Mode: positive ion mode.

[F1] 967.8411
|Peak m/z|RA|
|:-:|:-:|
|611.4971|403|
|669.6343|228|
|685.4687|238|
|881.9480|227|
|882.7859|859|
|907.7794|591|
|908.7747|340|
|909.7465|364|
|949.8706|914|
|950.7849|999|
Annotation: Composition C61H111N2O6+; not identified further. Another ion of the same compound would help confirm this. Retention time: 27.9 min.

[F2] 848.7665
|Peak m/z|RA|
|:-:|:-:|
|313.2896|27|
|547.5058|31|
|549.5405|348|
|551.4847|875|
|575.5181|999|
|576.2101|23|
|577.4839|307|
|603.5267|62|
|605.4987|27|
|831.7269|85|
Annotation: Composition C53H102NO6+; not identified further. A better scan would help confirm this. Some main peaks are unassigned, so the spectrum may be mixed. Retention time: 27.7 min.

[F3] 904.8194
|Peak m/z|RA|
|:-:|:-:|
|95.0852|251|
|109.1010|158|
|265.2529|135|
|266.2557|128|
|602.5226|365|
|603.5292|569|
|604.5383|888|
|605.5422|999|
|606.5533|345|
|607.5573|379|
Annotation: Tentative composition C57H108NO6+. The selected precursor is its M+2 isotope peak. Retention time: 28.1 min.

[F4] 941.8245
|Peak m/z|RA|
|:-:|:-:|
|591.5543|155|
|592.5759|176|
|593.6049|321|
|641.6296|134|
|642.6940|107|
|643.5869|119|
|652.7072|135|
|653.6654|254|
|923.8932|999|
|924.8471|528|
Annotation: Tentative composition C59H109N2O6+. Another ion of the same compound would help confirm this. Retention time: 27.6 min.

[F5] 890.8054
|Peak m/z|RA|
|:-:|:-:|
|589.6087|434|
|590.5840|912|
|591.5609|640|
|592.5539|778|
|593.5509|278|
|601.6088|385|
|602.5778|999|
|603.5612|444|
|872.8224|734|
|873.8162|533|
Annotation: Composition C56H106NO6+; not identified further. The selected precursor is its M+2 isotope peak. Retention time: 27.8 min.

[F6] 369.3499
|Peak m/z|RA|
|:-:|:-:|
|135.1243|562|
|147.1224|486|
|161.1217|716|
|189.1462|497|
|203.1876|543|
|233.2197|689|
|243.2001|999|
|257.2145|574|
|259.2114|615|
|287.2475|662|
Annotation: Composition C27H45+; not identified further. A better scan would help confirm this. Some main peaks are unassigned, so the spectrum may be mixed. Retention time: 27.7 min.

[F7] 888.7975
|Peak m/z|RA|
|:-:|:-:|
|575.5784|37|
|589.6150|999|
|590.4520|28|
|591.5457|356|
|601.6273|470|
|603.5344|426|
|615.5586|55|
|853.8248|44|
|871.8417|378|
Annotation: Fragments: 603.5344 C39H71O4+, 601.6273 C42H81O+. Tentative composition C56H106NO6+. Likely class: Glycerolipids. Estimated probability 0.89. Retention time: 27.7 min.

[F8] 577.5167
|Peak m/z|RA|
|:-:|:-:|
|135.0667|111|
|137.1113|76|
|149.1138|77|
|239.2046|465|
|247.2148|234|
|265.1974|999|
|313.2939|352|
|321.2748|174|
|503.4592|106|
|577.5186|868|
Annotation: Composition C37H69O4+; not identified further. A better scan would help confirm this. Retention time: 28.1 min.

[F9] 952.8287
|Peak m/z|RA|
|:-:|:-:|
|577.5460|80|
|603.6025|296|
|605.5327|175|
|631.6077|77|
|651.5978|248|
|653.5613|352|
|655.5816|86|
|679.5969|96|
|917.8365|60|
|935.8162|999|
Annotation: Composition C61H110NO6+; not identified further. Retention time: 27.8 min.

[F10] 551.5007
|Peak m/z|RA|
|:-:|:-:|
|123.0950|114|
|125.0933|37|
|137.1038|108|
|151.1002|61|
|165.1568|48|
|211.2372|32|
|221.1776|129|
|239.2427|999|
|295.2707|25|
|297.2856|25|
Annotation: Tentative composition C35H67O4+. Some main peaks are unassigned, so the spectrum may be mixed. Retention time: 28.1 min.

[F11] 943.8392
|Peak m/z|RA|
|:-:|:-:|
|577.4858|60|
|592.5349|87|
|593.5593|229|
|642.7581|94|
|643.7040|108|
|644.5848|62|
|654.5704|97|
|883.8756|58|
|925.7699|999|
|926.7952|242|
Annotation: Tentative composition C59H111N2O6+. Another ion of the same compound would help confirm this. Some main peaks are unassigned, so the spectrum may be mixed. Retention time: 28.0 min.

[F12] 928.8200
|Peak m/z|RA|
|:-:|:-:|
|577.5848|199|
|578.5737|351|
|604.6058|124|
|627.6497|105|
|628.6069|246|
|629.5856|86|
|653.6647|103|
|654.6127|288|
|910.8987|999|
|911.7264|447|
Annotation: Tentative composition C59H108NO6+. The selected precursor is its M+2 isotope peak. Retention time: 27.8 min.

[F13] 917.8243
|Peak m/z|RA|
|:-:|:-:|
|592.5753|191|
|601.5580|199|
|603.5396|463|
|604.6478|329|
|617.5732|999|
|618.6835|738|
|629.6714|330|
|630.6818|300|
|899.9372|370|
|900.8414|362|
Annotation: Tentative composition C57H109N2O6+. A better scan would help confirm this. Retention time: 28.1 min.

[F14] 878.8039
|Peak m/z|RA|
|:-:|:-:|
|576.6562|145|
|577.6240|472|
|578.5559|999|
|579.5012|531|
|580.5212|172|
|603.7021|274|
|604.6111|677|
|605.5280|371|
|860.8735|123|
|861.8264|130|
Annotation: Tentative composition C55H106NO6+. The selected precursor is its M+2 isotope peak. Retention time: 28.1 min.

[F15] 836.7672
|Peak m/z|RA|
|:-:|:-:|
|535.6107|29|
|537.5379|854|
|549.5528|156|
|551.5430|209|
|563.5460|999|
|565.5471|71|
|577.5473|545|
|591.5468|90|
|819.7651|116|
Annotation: Tentative composition C52H102NO6+. A better scan would help confirm this. Retention time: 27.8 min.

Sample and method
Sample origin: Homo sapiens
Run details: method: LC-MS positive mode, Orbitrap Velos, CSH column; material: plasma; extract: modified Folch chloroform/methanol
Title: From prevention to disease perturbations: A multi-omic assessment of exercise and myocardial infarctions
